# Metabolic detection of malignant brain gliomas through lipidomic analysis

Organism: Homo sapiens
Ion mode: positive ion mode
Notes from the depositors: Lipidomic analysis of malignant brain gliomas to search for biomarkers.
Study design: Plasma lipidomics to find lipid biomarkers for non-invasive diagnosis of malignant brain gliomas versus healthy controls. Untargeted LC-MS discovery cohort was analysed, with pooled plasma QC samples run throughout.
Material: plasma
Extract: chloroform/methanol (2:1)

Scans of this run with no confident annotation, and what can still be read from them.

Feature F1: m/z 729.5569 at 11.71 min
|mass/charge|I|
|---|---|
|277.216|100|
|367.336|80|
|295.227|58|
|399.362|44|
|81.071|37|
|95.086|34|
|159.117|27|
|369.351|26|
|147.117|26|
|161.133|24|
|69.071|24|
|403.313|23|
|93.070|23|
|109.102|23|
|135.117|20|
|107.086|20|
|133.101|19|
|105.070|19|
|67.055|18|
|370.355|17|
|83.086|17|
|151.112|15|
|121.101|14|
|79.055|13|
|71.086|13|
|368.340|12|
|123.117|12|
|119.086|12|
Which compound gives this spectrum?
Formula candidates: C45H78O5P+, score 0.21. By mass alone: 161.133 C12H17+, 159.117 C12H15+, 147.117 C11H15+, 135.117 C10H15+, 133.101 C10H13+, 123.117 C9H15+, 121.101 C9H13+, 119.086 C9H11+, 109.102 C8H13+, 107.086 C8H11+, 105.070 C8H9+, 95.086 C7H11+, 93.070 C7H9+, 83.086 C6H11+, 81.071 C6H9+, 79.055 C6H7+, 71.086 C5H11+, 69.071 C5H9+, 67.055 C5H7+.

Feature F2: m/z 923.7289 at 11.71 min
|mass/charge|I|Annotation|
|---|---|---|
|923.731|100|C56H100NaO8+ (precursor)|
|349.235|23|C19H34NaO4+|
|81.071|9|C6H9+|
|67.055|8|C5H7+|
|95.086|8|C7H11+|
|88.113|8||
|667.487|7||
|643.493|6||
|669.510|5||
|109.102|5|C8H13+|
|93.070|4|C7H9+|
|641.473|4||
|69.071|4|C5H9+|
|83.086|4|C6H11+|
|184.074|3||
|79.055|3|C6H7+|
|121.102|3|C9H13+|
|350.239|2||
|97.102|2|C7H13+|
|91.055|2|C7H7+|
|575.504|2||
|668.493|2||
|105.070|2|C8H9+|
|149.133|2|C11H17+|
|71.086|2|C5H11+|
|119.086|2|C9H11+|
|107.086|2|C8H11+|
|147.117|1|C11H15+|
What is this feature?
Ion formula probably C56H100NaO8+.

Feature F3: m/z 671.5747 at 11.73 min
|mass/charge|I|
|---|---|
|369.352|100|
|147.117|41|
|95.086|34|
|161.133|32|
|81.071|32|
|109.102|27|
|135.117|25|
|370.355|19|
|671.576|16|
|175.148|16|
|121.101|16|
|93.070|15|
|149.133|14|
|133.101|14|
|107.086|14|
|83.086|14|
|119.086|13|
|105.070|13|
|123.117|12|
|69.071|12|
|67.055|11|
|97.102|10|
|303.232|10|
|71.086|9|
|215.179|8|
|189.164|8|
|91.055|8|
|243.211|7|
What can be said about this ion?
Formula candidates: C47H75O2+, score 0.74. Top candidate: [M+H]+ of C47H74O2. Under C47H75O2+: assigned ions: 369.352 C27H45+, 303.232 C20H31O2+, 243.211 C18H27+, 215.179 C16H23+, 189.164 C14H21+, 175.148 C13H19+, 161.133 C12H17+, 149.133 C11H17+, 147.117 C11H15+, 135.117 C10H15+, 133.101 C10H13+, 123.117 C9H15+, 121.101 C9H13+, 119.086 C9H11+, 109.102 C8H13+, 107.086 C8H11+, 105.070 C8H9+, 97.102 C7H13+, 95.086 C7H11+, 93.070 C7H9+, 91.055 C7H7+, 83.086 C6H11+, 81.071 C6H9+, 71.086 C5H11+, 69.071 C5H9+, 67.055 C5H7+.

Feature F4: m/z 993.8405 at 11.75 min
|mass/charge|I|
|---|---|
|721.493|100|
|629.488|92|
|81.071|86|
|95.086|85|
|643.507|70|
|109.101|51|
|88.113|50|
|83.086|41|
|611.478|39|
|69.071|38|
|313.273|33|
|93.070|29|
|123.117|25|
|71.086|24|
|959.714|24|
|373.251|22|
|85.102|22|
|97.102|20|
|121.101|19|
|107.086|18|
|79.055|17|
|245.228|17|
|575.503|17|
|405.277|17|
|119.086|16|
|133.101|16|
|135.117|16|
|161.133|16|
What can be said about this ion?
By mass alone: 161.133 C12H17+, 135.117 C10H15+, 133.101 C10H13+, 123.117 C9H15+, 121.101 C9H13+, 119.086 C9H11+, 109.101 C8H13+, 107.086 C8H11+, 97.102 C7H13+, 95.086 C7H11+, 93.070 C7H9+, 88.113 C5H14N+, 85.102 C6H13+, 83.086 C6H11+, 81.071 C6H9+, 79.055 C6H7+, 71.086 C5H11+, 69.071 C5H9+.

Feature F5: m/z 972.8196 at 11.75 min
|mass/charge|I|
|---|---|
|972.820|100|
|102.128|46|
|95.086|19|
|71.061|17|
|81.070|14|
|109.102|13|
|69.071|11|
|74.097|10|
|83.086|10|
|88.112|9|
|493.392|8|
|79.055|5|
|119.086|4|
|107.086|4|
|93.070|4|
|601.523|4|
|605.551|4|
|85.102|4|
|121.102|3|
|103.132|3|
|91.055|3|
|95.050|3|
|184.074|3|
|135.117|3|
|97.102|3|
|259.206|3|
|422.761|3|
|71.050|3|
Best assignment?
By mass alone: 135.117 C10H15+, 121.102 C9H13+, 119.086 C9H11+, 109.102 C8H13+, 107.086 C8H11+, 102.128 C6H16N+, 97.102 C7H13+, 95.086 C7H11+, 95.050 C6H7O+, 93.070 C7H9+, 91.055 C7H7+, 88.112 C5H14N+, 85.102 C6H13+, 83.086 C6H11+, 81.070 C6H9+, 79.055 C6H7+, 74.097 C4H12N+, 71.061 C3H7N2+, 71.050 C4H7O+, 69.071 C5H9+.

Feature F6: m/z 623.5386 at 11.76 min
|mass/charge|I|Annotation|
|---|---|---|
|369.352|100|C27H45+|
|147.117|29|C11H15+|
|161.132|24|C12H17+|
|95.086|20|C7H11+|
|109.102|19|C8H13+|
|135.117|19|C10H15+|
|81.071|17|C6H9+|
|370.355|15||
|149.133|12|C11H17+|
|175.148|11|C13H19+|
|121.102|10|C9H13+|
|107.086|10|C8H11+|
|133.102|9|C10H13+|
|83.086|9|C6H11+|
|93.070|8|C7H9+|
|69.071|8|C5H9+|
|123.117|7|C9H15+|
|119.086|7|C9H11+|
|71.086|7|C5H11+|
|97.102|7|C7H13+|
|243.210|7||
|67.055|6|C5H7+|
|105.070|5|C8H9+|
|111.117|5|C8H15+|
|203.179|5|C15H23+|
|215.179|4||
|189.164|4|C14H21+|
|259.242|4|C19H31+|
What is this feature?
Tentatively the lipid CE 15:2;O (C42H70O3, [M+H]+). Confidence 0.53.

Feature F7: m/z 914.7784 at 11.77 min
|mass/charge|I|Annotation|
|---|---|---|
|879.743|100|C57H99O6+ loss of H2O + NH3|
|81.071|85|C6H9+|
|95.086|82|C7H11+|
|67.055|72|C5H7+|
|259.206|67|C18H27O+|
|597.488|64|C39H65O4+|
|277.216|58|C18H29O2+|
|93.070|55|C7H9+|
|69.071|51|C5H9+|
|121.101|44|C9H13+|
|880.745|44||
|79.055|42|C6H7+|
|83.086|41|C6H11+|
|603.534|40|C39H71O4+|
|105.070|39|C8H9+|
|133.102|37|C10H13+|
|107.086|37|C8H11+|
|135.117|36|C10H15+|
|91.055|34|C7H7+|
|109.102|33|C8H13+|
|97.102|29|C7H13+|
|119.086|29|C9H11+|
|147.117|27|C11H15+|
|615.497|25||
|161.132|22|C12H17+|
|613.483|22|C39H65O5+|
|241.195|22|C18H25+|
|598.490|21||
Annotation?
Ion formula probably C57H104NO7+. Confidence 0.58.

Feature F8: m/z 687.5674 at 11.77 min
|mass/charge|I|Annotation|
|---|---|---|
|687.569|100|C45H76NaO3+ (precursor)|
|319.224|31|C18H32NaO3+|
|301.214|13|C18H30NaO2+|
|369.352|11||
|147.117|6|C11H15+|
|109.102|4|C8H13+|
|95.086|4|C7H11+|
|161.132|4|C12H17+|
|135.117|4|C10H15+|
|81.071|4|C6H9+|
|320.228|3||
|83.086|3|C6H11+|
|93.070|2|C7H9+|
|107.086|2|C8H11+|
|149.133|2|C11H17+|
|69.071|2|C5H9+|
|123.117|2|C9H15+|
|175.148|2|C13H19+|
|302.218|2||
|121.101|2|C9H13+|
|133.102|2|C10H13+|
|105.070|2|C8H9+|
|79.055|1|C6H7+|
|67.055|1|C5H7+|
|91.929|1||
|201.164|1||
|57.071|1||
|111.117|1||
Best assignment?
Ion formula probably C45H76NaO3+. Confidence 0.57.
